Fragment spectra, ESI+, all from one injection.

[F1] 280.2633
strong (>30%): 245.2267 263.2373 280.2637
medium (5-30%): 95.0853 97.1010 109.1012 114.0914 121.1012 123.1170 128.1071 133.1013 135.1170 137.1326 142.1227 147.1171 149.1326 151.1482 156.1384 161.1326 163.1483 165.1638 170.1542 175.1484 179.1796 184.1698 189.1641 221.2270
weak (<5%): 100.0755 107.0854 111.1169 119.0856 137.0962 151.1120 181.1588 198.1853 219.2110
Neutral losses: NH3 to 263.2373, H2O + NH3 to 245.2267. Fragments: 263.2373 C18H31O+, 245.2267 C18H29+, 133.1013 C10H13+, 123.1170 C9H15+, 109.1012 C8H13+, 95.0853 C7H11+. A weak lead: FA 18:2 amide, C18H33NO, [M+H]+. It comes off at 13.8 min.

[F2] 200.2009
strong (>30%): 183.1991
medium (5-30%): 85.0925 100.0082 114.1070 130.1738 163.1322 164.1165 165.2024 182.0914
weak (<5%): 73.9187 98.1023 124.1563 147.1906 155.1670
Likely formula C12H25NO ([M+H]+, ion C12H26NO+). It comes off at 13.8 min.

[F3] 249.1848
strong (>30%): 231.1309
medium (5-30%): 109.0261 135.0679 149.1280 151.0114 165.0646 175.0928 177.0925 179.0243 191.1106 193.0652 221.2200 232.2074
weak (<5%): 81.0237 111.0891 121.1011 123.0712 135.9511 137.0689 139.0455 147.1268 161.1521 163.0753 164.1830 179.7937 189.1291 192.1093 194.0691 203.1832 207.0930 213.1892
Ion formula C16H25O2+; adduct and structure open. This scan alone may not settle the call. Some main peaks are unassigned, so the spectrum may be mixed. It comes off at 13.9 min.

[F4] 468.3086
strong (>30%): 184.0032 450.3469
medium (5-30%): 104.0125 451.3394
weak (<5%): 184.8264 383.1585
Ion formula probably C22H47NO7P+. This scan alone may not settle the call. Some main peaks are unassigned, so the spectrum may be mixed. It comes off at 13.9 min.

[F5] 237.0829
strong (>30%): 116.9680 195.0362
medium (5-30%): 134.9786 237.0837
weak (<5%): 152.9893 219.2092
Likely calcium adduct ion: CaC8H21O3S+. It comes off at 13.8 min.

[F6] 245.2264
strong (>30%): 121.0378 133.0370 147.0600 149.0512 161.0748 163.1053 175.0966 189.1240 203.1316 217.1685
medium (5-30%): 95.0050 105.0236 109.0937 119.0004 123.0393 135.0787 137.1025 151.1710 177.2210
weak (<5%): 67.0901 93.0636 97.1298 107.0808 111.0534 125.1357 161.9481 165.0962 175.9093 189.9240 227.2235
Ion formula C18H29+; adduct and structure open. This scan alone may not settle the call. Some main peaks are unassigned, so the spectrum may be mixed. It comes off at 13.7 min.

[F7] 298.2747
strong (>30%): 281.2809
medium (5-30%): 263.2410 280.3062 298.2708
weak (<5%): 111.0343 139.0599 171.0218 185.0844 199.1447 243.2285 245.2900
Ion formula probably C18H36NO2+. This scan alone may not settle the call. Some main peaks are unassigned, so the spectrum may be mixed. It comes off at 13.5 min.

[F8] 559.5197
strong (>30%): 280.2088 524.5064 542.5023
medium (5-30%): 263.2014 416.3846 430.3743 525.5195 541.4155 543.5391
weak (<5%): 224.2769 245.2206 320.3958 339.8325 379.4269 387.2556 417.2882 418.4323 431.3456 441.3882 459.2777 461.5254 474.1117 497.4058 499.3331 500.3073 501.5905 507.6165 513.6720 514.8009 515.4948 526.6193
Ion formula probably C36H67N2O2+. This scan alone may not settle the call. Some main peaks are unassigned, so the spectrum may be mixed. It comes off at 13.7 min.

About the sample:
Source: Homo sapiens
Instrument: LTQ Orbitrap Velos
Study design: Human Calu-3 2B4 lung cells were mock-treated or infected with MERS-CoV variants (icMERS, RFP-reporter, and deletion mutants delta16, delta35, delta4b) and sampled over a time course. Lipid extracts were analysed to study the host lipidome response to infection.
Method: lipidomics, positive mode
Time: 18 hours
Material: Calu-3 2B4 cells
Treatment: MERS-CoV delta16 mutant infection
Data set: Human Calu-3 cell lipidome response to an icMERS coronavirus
